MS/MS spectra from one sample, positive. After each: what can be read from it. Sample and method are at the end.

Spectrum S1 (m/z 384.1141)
large (over 20%): 86.0969 / 104.1073 / 162.0773 / 184.0733 / 252.0724 / 384.1150
small (up to 20%): 60.0815 / 81.0705 / 124.9999 / 136.0618 / 174.0385 / 188.0567 / 192.0517 / 234.0620
Call: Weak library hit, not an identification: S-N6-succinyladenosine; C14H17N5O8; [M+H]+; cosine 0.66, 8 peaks. Neutral losses: C5H8O4 to 252.0724. Fragments with one fitting formula: 104.1073 C5H14NO+, 86.0969 C5H12N+, 81.0705 C6H9+, 60.0815 C3H10N+. Possible markers: 104.1073 (choline). RT 0.9 min.

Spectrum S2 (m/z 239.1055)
large (over 20%): 131.1179 [C6H15N2O+ (piece *N1CCN(CCO)CC1)] / 239.1057 [C8H19N2O4S+ precursor]
small (up to 20%): 55.9351 / 70.0657 [C4H8N+] / 84.0812 [C5H10N+] / 88.0761 [C4H10NO+] / 112.0996 / 152.0375 [C4H10NO3S+ (loss of C4H9NO)] / 185.9010 / 192.9202 / 203.9119 / 215.9117 / 215.9364 / 233.9220
Call: Likely 4-(2-Hydroxyethyl)-1-piperazineethanesulfonic acid, O=S(=O)(O)CCN1CCN(CCO)CC1 (C8H18N2O4S, [M+H]+). Likely class: Diazinanes. Estimated probability 0.88. RT 0.8 min.
Ranked candidates for C8H18N2O4S [M+H]+: 4-(2-Hydroxyethyl)-1-piperazineethanesulfonic acid, O=S(=O)(O)CCN1CCN(CCO)CC1: 88% | not listed: 12%

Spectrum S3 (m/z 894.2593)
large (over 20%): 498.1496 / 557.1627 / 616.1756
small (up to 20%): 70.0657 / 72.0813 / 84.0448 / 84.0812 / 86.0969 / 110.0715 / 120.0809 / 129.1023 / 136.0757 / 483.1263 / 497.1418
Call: Fragments with one fitting formula: 120.0809 C8H10N+, 110.0715 C5H8N3+, 86.0969 C5H12N+, 84.0812 C5H10N+, 84.0448 C4H6NO+, 72.0813 C4H10N+, 70.0657 C4H8N+. RT 2.7 min.

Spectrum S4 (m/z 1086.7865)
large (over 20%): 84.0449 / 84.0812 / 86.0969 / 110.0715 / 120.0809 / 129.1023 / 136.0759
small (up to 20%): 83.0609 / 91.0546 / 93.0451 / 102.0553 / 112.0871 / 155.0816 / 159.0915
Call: Fragments with one fitting formula: 159.0915 C10H11N2+, 120.0809 C8H10N+, 112.0871 C5H10N3+, 110.0715 C5H8N3+, 102.0553 C4H8NO2+, 93.0451 C5H5N2+, 91.0546 C7H7+, 86.0969 C5H12N+, 84.0812 C5H10N+, 84.0449 C4H6NO+, 83.0609 C4H7N2+. Possible markers: 120.0809 (phenylalanine immonium), 110.0715 (histidine immonium), 86.0969 (leucine or isoleucine immonium). RT 2.4 min.

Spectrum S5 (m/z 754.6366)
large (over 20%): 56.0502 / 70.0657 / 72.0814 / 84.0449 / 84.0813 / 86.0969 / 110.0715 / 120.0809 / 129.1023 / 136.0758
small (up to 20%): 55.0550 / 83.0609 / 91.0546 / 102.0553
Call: Fragments with one fitting formula: 120.0809 C8H10N+, 110.0715 C5H8N3+, 102.0553 C4H8NO2+, 91.0546 C7H7+, 86.0969 C5H12N+, 84.0813 C5H10N+, 84.0449 C4H6NO+, 83.0609 C4H7N2+, 72.0814 C4H10N+, 70.0657 C4H8N+, 56.0502 C3H6N+, 55.0550 C4H7+. Possible markers: 120.0809 (phenylalanine immonium), 110.0715 (histidine immonium), 91.0546 (benzyl or tropylium). RT 2.4 min.

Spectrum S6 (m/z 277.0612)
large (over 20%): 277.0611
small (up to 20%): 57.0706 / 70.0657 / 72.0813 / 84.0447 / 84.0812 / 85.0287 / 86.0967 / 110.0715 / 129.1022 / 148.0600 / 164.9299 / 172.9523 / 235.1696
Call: Fragments with one fitting formula: 110.0715 C5H8N3+, 86.0967 C5H12N+, 85.0287 C4H5O2+, 84.0812 C5H10N+, 84.0447 C4H6NO+, 72.0813 C4H10N+, 70.0657 C4H8N+, 57.0706 C4H9+. Possible markers: 110.0715 (histidine immonium), 86.0967 (leucine or isoleucine immonium), 84.0812 (lysine or pipecolate immonium). RT 0.6 min.

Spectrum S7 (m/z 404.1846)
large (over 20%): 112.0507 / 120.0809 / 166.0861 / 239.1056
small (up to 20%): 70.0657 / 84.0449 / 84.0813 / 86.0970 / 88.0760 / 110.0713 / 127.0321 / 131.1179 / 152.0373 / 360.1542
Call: Candidate ion formulas, none certain: C17H30N3O6S+ (91% of fragment height). Fragments with one fitting formula: 120.0809 C8H10N+, 112.0507 C4H6N3O+, 86.0970 C5H12N+, 84.0813 C5H10N+, 84.0449 C4H6NO+, 70.0657 C4H8N+. Possible markers: 120.0809 (phenylalanine immonium). RT 0.5 min.

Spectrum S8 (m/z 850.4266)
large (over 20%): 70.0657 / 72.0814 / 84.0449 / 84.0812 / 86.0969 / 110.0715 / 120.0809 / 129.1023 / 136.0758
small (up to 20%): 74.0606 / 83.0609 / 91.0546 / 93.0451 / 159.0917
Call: Fragments with one fitting formula: 159.0917 C10H11N2+, 120.0809 C8H10N+, 110.0715 C5H8N3+, 93.0451 C5H5N2+, 91.0546 C7H7+, 86.0969 C5H12N+, 84.0812 C5H10N+, 84.0449 C4H6NO+, 83.0609 C4H7N2+, 74.0606 C3H8NO+, 72.0814 C4H10N+, 70.0657 C4H8N+. Possible markers: 120.0809 (phenylalanine immonium), 110.0715 (histidine immonium), 86.0969 (leucine or isoleucine immonium). RT 2.6 min.

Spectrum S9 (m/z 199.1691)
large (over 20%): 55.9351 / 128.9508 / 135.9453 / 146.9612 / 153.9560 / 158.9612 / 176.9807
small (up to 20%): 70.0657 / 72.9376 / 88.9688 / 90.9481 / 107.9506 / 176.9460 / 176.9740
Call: No confident match or formula. RT 0.9 min.

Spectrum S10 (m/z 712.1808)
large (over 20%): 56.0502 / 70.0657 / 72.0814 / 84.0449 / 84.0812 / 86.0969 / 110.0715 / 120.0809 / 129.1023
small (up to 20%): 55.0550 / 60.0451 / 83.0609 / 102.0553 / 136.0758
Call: Fragments with one fitting formula: 120.0809 C8H10N+, 110.0715 C5H8N3+, 102.0553 C4H8NO2+, 86.0969 C5H12N+, 84.0812 C5H10N+, 84.0449 C4H6NO+, 83.0609 C4H7N2+, 72.0814 C4H10N+, 70.0657 C4H8N+, 60.0451 C2H6NO+, 56.0502 C3H6N+, 55.0550 C4H7+. Possible markers: 120.0809 (phenylalanine immonium), 110.0715 (histidine immonium), 84.0812 (lysine or pipecolate immonium). RT 2.5 min.

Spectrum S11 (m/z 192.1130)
large (over 20%): 106.0654 [C7H8N+ (loss of C3H6N2O)] / 146.0600 [C9H8NO+ (loss of CH6N2)] / 174.1025 [C10H12N3+ (loss of H2O)] / 192.1137 [C10H14N3O+ precursor]
small (up to 20%): 60.0562 / 88.0397 / 104.0530 / 105.0702 [C8H9+ (loss of C2H5N3O)] / 123.9646 / 133.9664 / 146.0269 / 150.0569 / 151.9766 / 174.0554
Call: Tentative composition C10H14N3O+. Estimated probability 0.57. RT 1.6 min.

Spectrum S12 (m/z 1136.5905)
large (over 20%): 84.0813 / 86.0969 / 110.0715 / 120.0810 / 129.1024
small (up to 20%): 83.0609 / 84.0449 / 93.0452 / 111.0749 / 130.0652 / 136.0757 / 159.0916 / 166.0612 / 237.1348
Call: Fragments with one fitting formula: 159.0916 C10H11N2+, 130.0652 C9H8N+, 120.0810 C8H10N+, 110.0715 C5H8N3+, 93.0452 C5H5N2+, 86.0969 C5H12N+, 84.0813 C5H10N+, 84.0449 C4H6NO+, 83.0609 C4H7N2+. Possible markers: 120.0810 (phenylalanine immonium), 110.0715 (histidine immonium), 86.0969 (leucine or isoleucine immonium). RT 2.5 min.

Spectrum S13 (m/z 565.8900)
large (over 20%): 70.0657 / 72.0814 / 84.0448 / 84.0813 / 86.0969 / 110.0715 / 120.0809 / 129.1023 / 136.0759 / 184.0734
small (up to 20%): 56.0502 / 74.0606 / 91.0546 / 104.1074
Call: Fragments with one fitting formula: 136.0759 C8H10NO+, 120.0809 C8H10N+, 110.0715 C5H8N3+, 104.1074 C5H14NO+, 91.0546 C7H7+, 86.0969 C5H12N+, 84.0813 C5H10N+, 84.0448 C4H6NO+, 74.0606 C3H8NO+, 72.0814 C4H10N+, 70.0657 C4H8N+, 56.0502 C3H6N+. Possible markers: 136.0759 (tyrosine immonium), 120.0809 (phenylalanine immonium), 110.0715 (histidine immonium). RT 2.4 min.

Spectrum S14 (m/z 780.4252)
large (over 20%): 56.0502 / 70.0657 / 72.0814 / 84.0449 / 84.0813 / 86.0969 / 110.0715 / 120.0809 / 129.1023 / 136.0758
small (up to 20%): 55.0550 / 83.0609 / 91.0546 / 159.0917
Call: Fragments with one fitting formula: 159.0917 C10H11N2+, 120.0809 C8H10N+, 110.0715 C5H8N3+, 91.0546 C7H7+, 86.0969 C5H12N+, 84.0813 C5H10N+, 84.0449 C4H6NO+, 83.0609 C4H7N2+, 72.0814 C4H10N+, 70.0657 C4H8N+, 56.0502 C3H6N+, 55.0550 C4H7+. Possible markers: 120.0809 (phenylalanine immonium), 110.0715 (histidine immonium), 84.0813 (lysine or pipecolate immonium). RT 2.5 min.

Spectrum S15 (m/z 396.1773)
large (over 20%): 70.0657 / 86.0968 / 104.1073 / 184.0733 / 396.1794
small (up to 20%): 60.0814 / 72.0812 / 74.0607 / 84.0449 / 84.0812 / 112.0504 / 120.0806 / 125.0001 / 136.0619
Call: Fragments with one fitting formula: 120.0806 C8H10N+, 104.1073 C5H14NO+, 86.0968 C5H12N+, 84.0812 C5H10N+, 84.0449 C4H6NO+, 74.0607 C3H8NO+, 72.0812 C4H10N+, 70.0657 C4H8N+, 60.0814 C3H10N+. Possible markers: 104.1073 (choline), 70.0657 (proline immonium). RT 1.3 min.

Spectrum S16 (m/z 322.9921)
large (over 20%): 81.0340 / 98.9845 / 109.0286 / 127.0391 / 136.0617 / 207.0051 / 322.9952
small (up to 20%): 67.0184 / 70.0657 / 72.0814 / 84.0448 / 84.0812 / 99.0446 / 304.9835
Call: Neutral losses: H2O to 304.9835. Fragments with one fitting formula: 109.0286 C6H5O2+, 99.0446 C5H7O2+, 84.0812 C5H10N+, 84.0448 C4H6NO+, 81.0340 C5H5O+, 72.0814 C4H10N+, 70.0657 C4H8N+, 67.0184 C4H3O+. RT 0.7 min.

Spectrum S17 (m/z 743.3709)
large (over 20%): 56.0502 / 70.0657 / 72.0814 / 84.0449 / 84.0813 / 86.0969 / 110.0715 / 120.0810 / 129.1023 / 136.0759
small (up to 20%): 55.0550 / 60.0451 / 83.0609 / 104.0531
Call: Fragments with one fitting formula: 120.0810 C8H10N+, 110.0715 C5H8N3+, 86.0969 C5H12N+, 84.0813 C5H10N+, 84.0449 C4H6NO+, 83.0609 C4H7N2+, 72.0814 C4H10N+, 70.0657 C4H8N+, 60.0451 C2H6NO+, 56.0502 C3H6N+, 55.0550 C4H7+. Possible markers: 120.0810 (phenylalanine immonium), 110.0715 (histidine immonium), 86.0969 (leucine or isoleucine immonium). RT 2.5 min.

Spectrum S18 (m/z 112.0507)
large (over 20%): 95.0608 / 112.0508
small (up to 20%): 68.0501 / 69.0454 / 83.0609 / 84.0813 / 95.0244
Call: Composition C4H6N3O+; not identified further. RT 0.3 min.

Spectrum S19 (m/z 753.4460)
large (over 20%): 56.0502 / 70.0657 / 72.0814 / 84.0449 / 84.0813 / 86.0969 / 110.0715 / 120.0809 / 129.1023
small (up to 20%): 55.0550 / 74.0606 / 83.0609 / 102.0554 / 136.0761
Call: Fragments with one fitting formula: 136.0761 C8H10NO+, 120.0809 C8H10N+, 110.0715 C5H8N3+, 102.0554 C4H8NO2+, 86.0969 C5H12N+, 84.0813 C5H10N+, 84.0449 C4H6NO+, 83.0609 C4H7N2+, 74.0606 C3H8NO+, 72.0814 C4H10N+, 70.0657 C4H8N+, 56.0502 C3H6N+, 55.0550 C4H7+. Possible markers: 136.0761 (tyrosine immonium), 120.0809 (phenylalanine immonium), 110.0715 (histidine immonium). RT 5.7 min.

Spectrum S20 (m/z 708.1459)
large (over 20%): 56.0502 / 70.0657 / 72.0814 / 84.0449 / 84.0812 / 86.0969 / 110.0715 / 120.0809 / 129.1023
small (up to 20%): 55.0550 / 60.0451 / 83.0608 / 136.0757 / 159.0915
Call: Fragments with one fitting formula: 159.0915 C10H11N2+, 120.0809 C8H10N+, 110.0715 C5H8N3+, 86.0969 C5H12N+, 84.0812 C5H10N+, 84.0449 C4H6NO+, 83.0608 C4H7N2+, 72.0814 C4H10N+, 70.0657 C4H8N+, 60.0451 C2H6NO+, 56.0502 C3H6N+, 55.0550 C4H7+. Possible markers: 120.0809 (phenylalanine immonium), 110.0715 (histidine immonium), 86.0969 (leucine or isoleucine immonium). RT 2.5 min.

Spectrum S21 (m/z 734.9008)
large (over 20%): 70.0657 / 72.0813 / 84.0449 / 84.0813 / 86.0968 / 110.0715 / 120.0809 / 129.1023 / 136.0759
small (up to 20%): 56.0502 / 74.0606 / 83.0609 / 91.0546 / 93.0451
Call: Fragments with one fitting formula: 120.0809 C8H10N+, 110.0715 C5H8N3+, 93.0451 C5H5N2+, 91.0546 C7H7+, 86.0968 C5H12N+, 84.0813 C5H10N+, 84.0449 C4H6NO+, 83.0609 C4H7N2+, 74.0606 C3H8NO+, 72.0813 C4H10N+, 70.0657 C4H8N+, 56.0502 C3H6N+. Possible markers: 120.0809 (phenylalanine immonium), 110.0715 (histidine immonium), 86.0968 (leucine or isoleucine immonium). RT 2.4 min.

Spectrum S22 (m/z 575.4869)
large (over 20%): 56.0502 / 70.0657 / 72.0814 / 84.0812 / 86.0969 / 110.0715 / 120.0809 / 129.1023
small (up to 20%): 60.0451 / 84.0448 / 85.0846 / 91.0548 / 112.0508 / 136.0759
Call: Candidate ion formulas, none certain: C34H63N4O3+ (94% of fragment height). Fragments with one fitting formula: 136.0759 C8H10NO+, 120.0809 C8H10N+, 112.0508 C4H6N3O+, 110.0715 C5H8N3+, 91.0548 C7H7+, 86.0969 C5H12N+, 84.0812 C5H10N+, 84.0448 C4H6NO+, 72.0814 C4H10N+, 70.0657 C4H8N+, 60.0451 C2H6NO+, 56.0502 C3H6N+. Possible markers: 136.0759 (tyrosine immonium), 120.0809 (phenylalanine immonium), 110.0715 (histidine immonium). RT 2.4 min.

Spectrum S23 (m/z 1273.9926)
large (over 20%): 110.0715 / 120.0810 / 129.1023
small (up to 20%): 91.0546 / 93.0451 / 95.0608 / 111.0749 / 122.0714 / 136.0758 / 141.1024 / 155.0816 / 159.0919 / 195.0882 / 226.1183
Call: Fragments with one fitting formula: 159.0919 C10H11N2+, 122.0714 C6H8N3+, 120.0810 C8H10N+, 110.0715 C5H8N3+, 95.0608 C5H7N2+, 93.0451 C5H5N2+, 91.0546 C7H7+. Possible markers: 120.0810 (phenylalanine immonium), 110.0715 (histidine immonium). RT 2.4 min.

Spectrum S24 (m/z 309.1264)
large (over 20%): 91.0546 [C7H7+ benzyl/tropylium] / 100.0396 [C4H6NO2+] / 128.0529 [C6H10NS+] / 174.0583 [C7H12NO2S+ (piece *CC1NC(C(=O)O)C(C)(C)S1)] / 309.1263 [C15H21N2O3S+ precursor]
small (up to 20%): 58.9957 [C2H3S+] / 59.0611 [C2H7N2+] / 70.0657 [C4H8N+] / 87.0267 [C4H7S+] / 136.0757 [C8H10NO+ (piece *NC(=O)Cc1ccccc1)] / 146.0635 [C6H12NOS+] / 153.0406 / 177.1024 [C10H13N2O+] / 263.1208 [C14H19N2OS+ (loss of CH2O2)]
Call: Likely benzylpenilloic acid, CC1(C)SC(CNC(=O)Cc2ccccc2)NC1C(=O)O (C15H20N2O3S, [M+H]+). Likely class: Carboxylic acids and derivatives. Estimated probability 0.78. RT 2.4 min.
Ranked candidates for C15H20N2O3S [M+H]+: benzylpenilloic acid, CC1(C)SC(CNC(=O)Cc2ccccc2)NC1C(=O)O: 78% | not listed: 22%

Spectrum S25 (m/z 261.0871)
large (over 20%): 98.9845 / 109.0287 [C6H5O2+] / 127.0390 [C6H7O3+] / 261.0878 [C8H18N2NaO4S+ precursor]
small (up to 20%): 69.0341 [C4H5O+] / 81.0341 [C5H5O+] / 84.0448 [C4H6NO+] / 84.0812 [C5H10N+] / 85.0288 [C4H5O2+] / 86.0968 [C5H12N+] / 157.1338 [C8H17N2O+] / 225.0158 / 229.0316 / 243.0261
Call: Tentative composition C8H18N2NaO4S+. Another ion of the same compound would help confirm this. Estimated probability 0.52. RT 0.6 min.

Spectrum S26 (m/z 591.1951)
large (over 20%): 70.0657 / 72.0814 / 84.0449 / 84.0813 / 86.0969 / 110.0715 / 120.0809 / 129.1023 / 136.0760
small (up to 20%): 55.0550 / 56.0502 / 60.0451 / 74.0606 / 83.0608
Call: Fragments with one fitting formula: 136.0760 C8H10NO+, 120.0809 C8H10N+, 110.0715 C5H8N3+, 86.0969 C5H12N+, 84.0813 C5H10N+, 84.0449 C4H6NO+, 83.0608 C4H7N2+, 74.0606 C3H8NO+, 72.0814 C4H10N+, 70.0657 C4H8N+, 60.0451 C2H6NO+, 56.0502 C3H6N+, 55.0550 C4H7+. Possible markers: 136.0760 (tyrosine immonium), 120.0809 (phenylalanine immonium), 110.0715 (histidine immonium). RT 2.4 min.

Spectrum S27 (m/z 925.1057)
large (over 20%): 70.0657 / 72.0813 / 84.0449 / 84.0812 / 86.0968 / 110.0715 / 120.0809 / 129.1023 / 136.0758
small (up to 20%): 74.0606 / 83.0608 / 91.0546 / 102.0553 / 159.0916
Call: Fragments with one fitting formula: 159.0916 C10H11N2+, 120.0809 C8H10N+, 110.0715 C5H8N3+, 102.0553 C4H8NO2+, 91.0546 C7H7+, 86.0968 C5H12N+, 84.0812 C5H10N+, 84.0449 C4H6NO+, 83.0608 C4H7N2+, 74.0606 C3H8NO+, 72.0813 C4H10N+, 70.0657 C4H8N+. Possible markers: 120.0809 (phenylalanine immonium), 110.0715 (histidine immonium), 86.0968 (leucine or isoleucine immonium). RT 2.4 min.

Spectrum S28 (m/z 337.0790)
large (over 20%): 81.0340 [C5H5O+]
small (up to 20%): 53.0393 / 70.0657 [C4H8N+] / 84.0811 / 99.0445 / 113.0000 [CH6O4P+] / 120.0808 [C8H10N+] / 127.0502 [C5H7N2O2+] / 177.1023 [C10H13N2O+] / 205.0968 / 225.0873
Call: Tentatively COP(=O)(O)OC1CC(n2cc(C)c(=O)[nH]c2=O)OC1CO (C11H17N2O8P, [M+H]+). Estimated probability 0.50. RT 0.7 min.
Ranked candidates for C11H17N2O8P [M+H]+: COP(=O)(O)OC1CC(n2cc(C)c(=O)[nH]c2=O)OC1CO: 50% | Cc1cn(C2CC(O)C(C)(OCP(=O)(O)O)O2)c(=O)[nH]c1=O: 6% | COP(=O)(O)OCC1OC(n2cc(C)c(=O)[nH]c2=O)CC1O: 5% | not listed: 39%

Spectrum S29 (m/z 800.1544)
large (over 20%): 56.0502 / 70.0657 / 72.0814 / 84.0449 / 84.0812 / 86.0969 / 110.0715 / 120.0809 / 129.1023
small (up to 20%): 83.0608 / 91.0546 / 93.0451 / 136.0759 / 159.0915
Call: Fragments with one fitting formula: 159.0915 C10H11N2+, 120.0809 C8H10N+, 110.0715 C5H8N3+, 93.0451 C5H5N2+, 91.0546 C7H7+, 86.0969 C5H12N+, 84.0812 C5H10N+, 84.0449 C4H6NO+, 83.0608 C4H7N2+, 72.0814 C4H10N+, 70.0657 C4H8N+, 56.0502 C3H6N+. Possible markers: 120.0809 (phenylalanine immonium), 110.0715 (histidine immonium), 86.0969 (leucine or isoleucine immonium). RT 2.4 min.

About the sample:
Sample origin: Golden Syrian hamster
MS platform: Q Exactive Plus
Study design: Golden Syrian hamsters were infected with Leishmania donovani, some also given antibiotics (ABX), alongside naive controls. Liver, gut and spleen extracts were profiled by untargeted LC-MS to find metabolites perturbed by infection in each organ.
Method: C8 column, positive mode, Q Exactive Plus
Treatment: antibiotics
Material: spleen
Health: infected with Leishmania donovani
Data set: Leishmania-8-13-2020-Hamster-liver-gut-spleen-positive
